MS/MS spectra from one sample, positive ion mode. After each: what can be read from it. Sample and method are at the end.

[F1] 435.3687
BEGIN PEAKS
- 57.0707 (int. 29)
- 71.0862 (int. 28)
- 75.0254 (int. 28)
- 78.0956 (int. 22)
- 81.0706 (int. 34)
- 89.0604 (int. 999)
- 93.0705 (int. 28)
- 95.0862 (int. 46) [C7H11+]
- 107.0710 (int. 37)
- 133.0862 (int. 626)
- 151.0969 (int. 74) [C6H15O4+]
- 177.1129 (int. 65)
- 195.1231 (int. 32)
- 239.1490 (int. 310) [C10H23O6+]
- 340.4212 (int. 31)
- 409.2703 (int. 31)
END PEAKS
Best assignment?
[M+H]+ of C24H50O6; a weak lead is CCCCCCCCCCCCCCOCCOCCOCCOCCOCCO or something close to it. Likely class: Organooxygen compounds. Retention time: 7.8 min.
Ranked candidates for C24H50O6 [M+H]+: CCCCCCCCCCCCCCOCCOCCOCCOCCOCCO 53% | CCCCCCCCCCCCC(C)OCCOCCOCCOCCOCCO (in silico) 3% | not listed 44%

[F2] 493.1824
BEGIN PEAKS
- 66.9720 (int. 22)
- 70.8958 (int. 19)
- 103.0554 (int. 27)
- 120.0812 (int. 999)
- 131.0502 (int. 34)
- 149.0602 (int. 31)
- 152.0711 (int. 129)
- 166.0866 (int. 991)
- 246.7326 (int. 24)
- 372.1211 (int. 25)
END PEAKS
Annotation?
Tentative formulas, best first: C23H29N2O10+, score 0.60. Under C23H29N2O10+: fragments: 166.0866 C9H12NO2+, 152.0711 C8H10NO2+, 120.0812 C8H10N+. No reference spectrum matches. Retention time: 0.5 min.

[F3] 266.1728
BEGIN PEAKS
- 81.0705 (int. 48) [C6H9+]
- 83.0862 (int. 40) [C6H11+]
- 89.0076 (int. 35)
- 95.0866 (int. 63) [C7H11+]
- 144.0922 (int. 43)
- 150.0666 (int. 182)
- 196.1268 (int. 41)
- 216.1947 (int. 47)
- 266.1731 (int. 999) [precursor]
END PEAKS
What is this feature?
Ion formula probably C13H25NNaO3+. Another ion of the same compound would help confirm this. Retention time: 8.2 min.

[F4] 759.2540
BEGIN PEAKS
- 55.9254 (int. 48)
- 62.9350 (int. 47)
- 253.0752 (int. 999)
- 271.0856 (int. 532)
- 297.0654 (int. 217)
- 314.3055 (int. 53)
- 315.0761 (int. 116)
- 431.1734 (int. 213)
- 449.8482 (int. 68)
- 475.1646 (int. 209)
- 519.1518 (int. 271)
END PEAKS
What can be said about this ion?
Tentative formulas, best first: C41H40N2NaO11+, score 0.10. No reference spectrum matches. Retention time: 4.5 min.

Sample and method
Source: Homo sapiens
Mass spectrometer: Q Exactive
Run details: method: C18 reverse phase, positive mode, Q Exactive; material: blood plasma; extract: methanol-water (4:1); clinical group: healthy
Title: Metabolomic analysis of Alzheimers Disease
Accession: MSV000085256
